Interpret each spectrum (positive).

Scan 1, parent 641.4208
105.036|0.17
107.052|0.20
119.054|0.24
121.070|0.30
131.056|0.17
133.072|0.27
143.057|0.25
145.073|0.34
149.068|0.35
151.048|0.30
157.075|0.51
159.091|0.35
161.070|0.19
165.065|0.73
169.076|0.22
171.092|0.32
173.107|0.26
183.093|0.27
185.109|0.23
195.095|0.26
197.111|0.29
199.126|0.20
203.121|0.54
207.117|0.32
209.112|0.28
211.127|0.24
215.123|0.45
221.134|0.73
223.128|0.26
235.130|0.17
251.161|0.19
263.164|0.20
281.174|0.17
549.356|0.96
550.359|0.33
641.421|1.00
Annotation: By mass alone: 173.107 C11H13N2+, 171.092 C11H11N2+, 165.065 C8H9N2O2+. Formula: undetermined. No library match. Retention time: 202 s.

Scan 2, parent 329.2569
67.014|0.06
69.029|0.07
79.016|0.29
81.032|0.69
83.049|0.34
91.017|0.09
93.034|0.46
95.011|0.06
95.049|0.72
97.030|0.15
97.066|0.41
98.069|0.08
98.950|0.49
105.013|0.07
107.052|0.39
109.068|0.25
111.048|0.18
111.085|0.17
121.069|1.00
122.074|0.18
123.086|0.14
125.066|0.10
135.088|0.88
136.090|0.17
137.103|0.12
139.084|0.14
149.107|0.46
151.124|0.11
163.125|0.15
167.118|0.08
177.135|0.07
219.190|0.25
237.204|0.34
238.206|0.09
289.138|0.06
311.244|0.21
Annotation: By mass alone: 167.118 C9H15N2O+, 95.049 C6H7O+, 93.034 C6H5O+, 83.049 C5H7O+. Formula: undetermined. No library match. Retention time: 205 s.

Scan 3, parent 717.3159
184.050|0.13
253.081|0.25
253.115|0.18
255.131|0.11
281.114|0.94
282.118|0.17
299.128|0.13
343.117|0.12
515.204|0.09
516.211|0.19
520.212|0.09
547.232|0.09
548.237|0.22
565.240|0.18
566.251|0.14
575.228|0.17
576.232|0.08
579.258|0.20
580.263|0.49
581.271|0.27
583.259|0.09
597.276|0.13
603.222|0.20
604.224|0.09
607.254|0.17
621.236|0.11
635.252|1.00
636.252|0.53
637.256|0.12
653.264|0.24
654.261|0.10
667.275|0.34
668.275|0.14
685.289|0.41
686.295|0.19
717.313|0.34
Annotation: Mass differences fit CH4O to 685.289. Candidate ion formulas, none certain: C39H49N4O5S2+, score 0.75. The first would be C39H48N4O5S2 as [M+H]+. Under C39H49N4O5S2+: fragment formulas: 685.289 C38H45N4O4S2+, 667.275 C38H43N4O3S2+, 621.236 C36H37N4O2S2+, 597.276 C36H41N2O4S+, 580.263 C35H38N3O3S+, 575.228 C34H39O4S2+, 566.251 C31H40N3O3S2+, 548.237 C34H34N3O2S+, 515.204 C27H35N2O4S2+, 255.131 C8H23N4OS2+, 253.115 C8H21N4OS2+, 253.081 C11H13N2O5+. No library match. Retention time: 204 s.

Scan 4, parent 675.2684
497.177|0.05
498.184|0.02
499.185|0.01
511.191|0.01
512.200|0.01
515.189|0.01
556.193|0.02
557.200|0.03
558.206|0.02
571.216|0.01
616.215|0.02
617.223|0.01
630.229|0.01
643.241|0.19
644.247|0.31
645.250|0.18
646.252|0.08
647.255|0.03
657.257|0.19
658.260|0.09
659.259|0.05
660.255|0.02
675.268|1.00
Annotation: Mass differences fit H2O to 657.257, CH4O to 643.241. Formula: undetermined. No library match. Retention time: 176 s.

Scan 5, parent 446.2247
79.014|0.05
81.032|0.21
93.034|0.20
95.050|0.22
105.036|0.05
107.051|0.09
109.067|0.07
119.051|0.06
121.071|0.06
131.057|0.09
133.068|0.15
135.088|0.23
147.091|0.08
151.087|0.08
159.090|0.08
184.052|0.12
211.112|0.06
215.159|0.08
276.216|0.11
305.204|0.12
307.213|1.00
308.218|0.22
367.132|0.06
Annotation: Mass differences fit C2H8NO4P to 305.204. By mass alone: 93.034 C6H5O+. Formula: undetermined. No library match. Retention time: 182 s.

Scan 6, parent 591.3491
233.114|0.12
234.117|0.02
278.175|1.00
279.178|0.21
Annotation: Formula: undetermined. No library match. Retention time: 165 s.

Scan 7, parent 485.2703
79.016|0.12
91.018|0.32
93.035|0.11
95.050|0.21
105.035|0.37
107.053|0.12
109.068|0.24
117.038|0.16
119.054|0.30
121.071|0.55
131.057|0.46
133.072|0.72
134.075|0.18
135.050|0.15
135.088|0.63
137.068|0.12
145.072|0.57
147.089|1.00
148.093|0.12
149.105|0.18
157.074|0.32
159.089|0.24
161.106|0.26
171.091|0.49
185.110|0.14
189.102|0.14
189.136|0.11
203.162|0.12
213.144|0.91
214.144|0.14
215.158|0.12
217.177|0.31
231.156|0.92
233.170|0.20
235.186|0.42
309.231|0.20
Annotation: By mass alone: 171.091 C11H11N2+. Formula: undetermined. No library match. Retention time: 188 s.

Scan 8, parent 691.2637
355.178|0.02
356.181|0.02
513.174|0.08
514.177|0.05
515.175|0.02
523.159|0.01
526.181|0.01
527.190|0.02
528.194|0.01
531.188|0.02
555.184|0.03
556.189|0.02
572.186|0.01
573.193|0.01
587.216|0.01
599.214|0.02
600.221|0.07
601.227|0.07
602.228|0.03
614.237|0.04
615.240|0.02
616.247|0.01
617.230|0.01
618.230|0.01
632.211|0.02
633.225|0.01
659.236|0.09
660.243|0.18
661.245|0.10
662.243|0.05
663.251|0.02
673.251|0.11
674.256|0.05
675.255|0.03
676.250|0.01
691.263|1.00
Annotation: Mass differences fit H2O to 673.251, CH4O to 659.236. Formula: undetermined. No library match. Retention time: 174 s.

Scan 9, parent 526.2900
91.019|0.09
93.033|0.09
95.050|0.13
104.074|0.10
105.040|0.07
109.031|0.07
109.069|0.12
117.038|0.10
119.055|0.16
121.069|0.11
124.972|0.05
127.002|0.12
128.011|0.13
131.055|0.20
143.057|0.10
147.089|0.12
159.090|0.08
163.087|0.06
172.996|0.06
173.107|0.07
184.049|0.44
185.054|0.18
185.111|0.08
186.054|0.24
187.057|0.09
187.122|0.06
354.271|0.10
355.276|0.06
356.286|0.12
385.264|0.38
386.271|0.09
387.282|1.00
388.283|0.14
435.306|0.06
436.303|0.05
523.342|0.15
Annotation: By mass alone: 173.107 C11H13N2+, 127.002 C5H3O4+, 93.033 C6H5O+. Formula: undetermined. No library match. Retention time: 200 s.

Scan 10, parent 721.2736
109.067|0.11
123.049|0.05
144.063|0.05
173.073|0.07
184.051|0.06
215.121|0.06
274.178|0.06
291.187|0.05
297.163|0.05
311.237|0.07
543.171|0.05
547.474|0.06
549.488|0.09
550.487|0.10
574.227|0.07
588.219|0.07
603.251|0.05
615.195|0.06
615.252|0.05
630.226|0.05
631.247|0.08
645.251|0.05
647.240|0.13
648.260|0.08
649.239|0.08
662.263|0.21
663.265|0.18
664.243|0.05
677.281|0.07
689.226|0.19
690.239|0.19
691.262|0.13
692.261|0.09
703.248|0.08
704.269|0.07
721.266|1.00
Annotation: Mass differences fit CH2O to 691.262, CO2 to 677.281. Formula: undetermined. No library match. Retention time: 180 s.

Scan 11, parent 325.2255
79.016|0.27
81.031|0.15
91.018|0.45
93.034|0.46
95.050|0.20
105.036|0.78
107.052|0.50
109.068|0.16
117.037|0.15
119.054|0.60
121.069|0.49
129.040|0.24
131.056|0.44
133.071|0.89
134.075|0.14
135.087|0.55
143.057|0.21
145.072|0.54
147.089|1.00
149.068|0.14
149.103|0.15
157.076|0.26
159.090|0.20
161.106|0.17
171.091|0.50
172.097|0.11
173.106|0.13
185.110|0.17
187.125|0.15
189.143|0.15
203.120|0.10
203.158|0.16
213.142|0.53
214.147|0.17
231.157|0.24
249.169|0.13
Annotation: By mass alone: 171.091 C11H11N2+, 157.076 C10H9N2+. Formula: undetermined. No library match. Retention time: 184 s.

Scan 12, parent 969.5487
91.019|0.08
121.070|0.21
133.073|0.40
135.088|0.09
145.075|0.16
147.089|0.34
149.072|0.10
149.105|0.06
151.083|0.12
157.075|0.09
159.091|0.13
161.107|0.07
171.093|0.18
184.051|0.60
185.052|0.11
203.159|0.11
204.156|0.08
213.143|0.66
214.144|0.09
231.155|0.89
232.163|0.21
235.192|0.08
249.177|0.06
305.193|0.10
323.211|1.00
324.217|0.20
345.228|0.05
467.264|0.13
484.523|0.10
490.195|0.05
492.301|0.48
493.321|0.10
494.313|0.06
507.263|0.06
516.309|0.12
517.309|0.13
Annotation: By mass alone: 161.107 C10H13N2+, 159.091 C10H11N2+. Formula: undetermined. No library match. Retention time: 188 s.

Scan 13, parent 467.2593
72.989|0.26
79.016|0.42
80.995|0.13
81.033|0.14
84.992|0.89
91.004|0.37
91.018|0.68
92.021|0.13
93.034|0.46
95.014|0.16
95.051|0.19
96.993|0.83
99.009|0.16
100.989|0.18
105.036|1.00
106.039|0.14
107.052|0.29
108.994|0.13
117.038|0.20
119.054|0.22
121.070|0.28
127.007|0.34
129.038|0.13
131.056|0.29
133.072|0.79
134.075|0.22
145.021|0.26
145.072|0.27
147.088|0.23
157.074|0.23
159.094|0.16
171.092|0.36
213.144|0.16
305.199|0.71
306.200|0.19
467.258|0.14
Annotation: By mass alone: 171.092 C11H11N2+, 81.033 C5H5O+. Formula: undetermined. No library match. Retention time: 187 s.

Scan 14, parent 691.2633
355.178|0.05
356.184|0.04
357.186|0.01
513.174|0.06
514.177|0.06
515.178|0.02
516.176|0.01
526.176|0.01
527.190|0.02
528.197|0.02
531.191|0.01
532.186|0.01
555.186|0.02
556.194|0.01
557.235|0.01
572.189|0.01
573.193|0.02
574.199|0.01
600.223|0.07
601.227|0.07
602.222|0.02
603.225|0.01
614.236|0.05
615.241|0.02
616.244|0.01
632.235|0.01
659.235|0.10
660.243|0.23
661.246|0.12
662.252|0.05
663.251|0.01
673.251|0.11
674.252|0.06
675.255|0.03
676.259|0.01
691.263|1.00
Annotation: Mass differences fit H2O to 673.251, CH4O to 659.235. Formula: undetermined. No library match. Retention time: 176 s.

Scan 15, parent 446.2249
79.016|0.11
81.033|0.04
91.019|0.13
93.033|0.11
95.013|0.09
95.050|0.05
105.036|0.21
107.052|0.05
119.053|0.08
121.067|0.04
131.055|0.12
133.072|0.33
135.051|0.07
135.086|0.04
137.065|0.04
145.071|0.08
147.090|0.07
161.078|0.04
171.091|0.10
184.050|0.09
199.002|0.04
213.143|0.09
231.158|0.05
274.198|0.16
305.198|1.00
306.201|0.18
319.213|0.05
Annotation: By mass alone: 95.050 C6H7O+, 95.013 C5H3O2+, 93.033 C6H5O+. Formula: undetermined. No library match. Retention time: 178 s.

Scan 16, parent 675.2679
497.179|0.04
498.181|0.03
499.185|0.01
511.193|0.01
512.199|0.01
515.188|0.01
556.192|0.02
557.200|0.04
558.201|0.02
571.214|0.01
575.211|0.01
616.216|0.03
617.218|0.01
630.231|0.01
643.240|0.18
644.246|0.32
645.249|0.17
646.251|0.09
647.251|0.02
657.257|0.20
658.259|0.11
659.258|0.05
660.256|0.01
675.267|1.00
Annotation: Mass differences fit H2O to 657.257, CH4O to 643.240. Candidate ion formulas, none certain: C35H39N4O10+, score 0.12. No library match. Retention time: 178 s.

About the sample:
Organism or sample type: Pseudo-nitzschia multistriata
Mass spectrometer: impact HD
Preparation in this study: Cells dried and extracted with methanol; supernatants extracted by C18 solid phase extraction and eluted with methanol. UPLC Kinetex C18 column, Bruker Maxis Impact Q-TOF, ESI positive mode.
Material: cells (endometabolome)
Study: Pseudo-nitzschia multistriata
Accession: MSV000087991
